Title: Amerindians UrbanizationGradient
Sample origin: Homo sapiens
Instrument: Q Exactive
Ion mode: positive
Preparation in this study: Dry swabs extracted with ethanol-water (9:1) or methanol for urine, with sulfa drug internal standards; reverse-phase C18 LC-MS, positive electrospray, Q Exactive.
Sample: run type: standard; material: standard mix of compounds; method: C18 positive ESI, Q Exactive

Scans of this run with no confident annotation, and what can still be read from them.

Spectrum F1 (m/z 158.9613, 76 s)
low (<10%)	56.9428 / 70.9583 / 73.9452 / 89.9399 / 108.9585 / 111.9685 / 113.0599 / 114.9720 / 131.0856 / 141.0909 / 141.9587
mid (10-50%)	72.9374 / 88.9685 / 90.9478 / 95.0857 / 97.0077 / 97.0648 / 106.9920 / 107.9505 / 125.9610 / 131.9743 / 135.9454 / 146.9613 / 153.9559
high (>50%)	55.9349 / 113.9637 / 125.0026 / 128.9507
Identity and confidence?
Likely inorganic or metal-containing ion. Confidence 0.80.

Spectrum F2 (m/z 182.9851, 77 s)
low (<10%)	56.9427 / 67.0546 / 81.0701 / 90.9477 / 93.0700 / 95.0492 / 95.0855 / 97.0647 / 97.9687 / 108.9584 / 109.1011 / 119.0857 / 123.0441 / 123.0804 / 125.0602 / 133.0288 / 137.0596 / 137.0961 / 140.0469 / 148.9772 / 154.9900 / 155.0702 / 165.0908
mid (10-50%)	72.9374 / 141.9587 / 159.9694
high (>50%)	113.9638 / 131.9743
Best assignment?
Reads as iron adduct ion (FeC5H7N2O2+). Confidence 0.93.

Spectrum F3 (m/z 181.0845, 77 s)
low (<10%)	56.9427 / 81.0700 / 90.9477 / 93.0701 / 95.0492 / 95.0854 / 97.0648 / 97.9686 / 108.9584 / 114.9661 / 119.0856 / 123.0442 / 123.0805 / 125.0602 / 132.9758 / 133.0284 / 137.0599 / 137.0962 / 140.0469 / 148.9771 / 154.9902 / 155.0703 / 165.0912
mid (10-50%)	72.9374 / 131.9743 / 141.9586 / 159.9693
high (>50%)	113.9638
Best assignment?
Likely inorganic or metal-containing ion. Confidence 0.80.

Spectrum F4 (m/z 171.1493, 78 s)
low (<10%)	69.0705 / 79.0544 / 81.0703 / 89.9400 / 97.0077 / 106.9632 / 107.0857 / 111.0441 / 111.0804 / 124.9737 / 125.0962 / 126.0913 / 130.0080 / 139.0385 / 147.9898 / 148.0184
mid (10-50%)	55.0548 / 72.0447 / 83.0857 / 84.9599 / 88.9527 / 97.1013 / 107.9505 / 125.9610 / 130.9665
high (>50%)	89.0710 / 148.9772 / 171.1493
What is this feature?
The ion is C9H19N2O+.

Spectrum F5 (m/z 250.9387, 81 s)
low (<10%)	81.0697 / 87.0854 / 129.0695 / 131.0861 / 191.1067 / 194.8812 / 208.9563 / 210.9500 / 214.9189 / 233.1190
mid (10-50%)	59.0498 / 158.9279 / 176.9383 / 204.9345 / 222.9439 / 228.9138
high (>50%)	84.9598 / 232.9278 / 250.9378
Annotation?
Likely inorganic or metal-containing ion. Confidence 0.80.

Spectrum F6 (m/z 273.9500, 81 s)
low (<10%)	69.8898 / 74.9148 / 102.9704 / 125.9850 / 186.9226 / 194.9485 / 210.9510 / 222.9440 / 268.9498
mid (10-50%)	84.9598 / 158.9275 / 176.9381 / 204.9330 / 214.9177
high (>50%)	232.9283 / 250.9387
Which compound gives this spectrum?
Likely inorganic or metal-containing ion. Confidence 0.80.

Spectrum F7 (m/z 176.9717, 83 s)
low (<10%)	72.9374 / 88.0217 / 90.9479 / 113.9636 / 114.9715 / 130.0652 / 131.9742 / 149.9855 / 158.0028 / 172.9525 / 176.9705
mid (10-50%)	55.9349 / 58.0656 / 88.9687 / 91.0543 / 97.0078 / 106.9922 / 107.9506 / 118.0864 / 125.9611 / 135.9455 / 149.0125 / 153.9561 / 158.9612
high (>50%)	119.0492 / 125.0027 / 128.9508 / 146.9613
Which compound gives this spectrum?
Likely inorganic or metal-containing ion. Confidence 0.80.

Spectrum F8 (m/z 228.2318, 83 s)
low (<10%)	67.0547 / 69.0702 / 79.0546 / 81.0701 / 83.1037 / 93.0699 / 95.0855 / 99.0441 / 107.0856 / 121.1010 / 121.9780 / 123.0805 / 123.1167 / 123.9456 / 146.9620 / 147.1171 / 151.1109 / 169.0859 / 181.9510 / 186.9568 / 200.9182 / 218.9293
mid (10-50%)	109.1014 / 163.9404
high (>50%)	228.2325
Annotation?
Tentative composition C14H30NO+. A better scan would help confirm this.
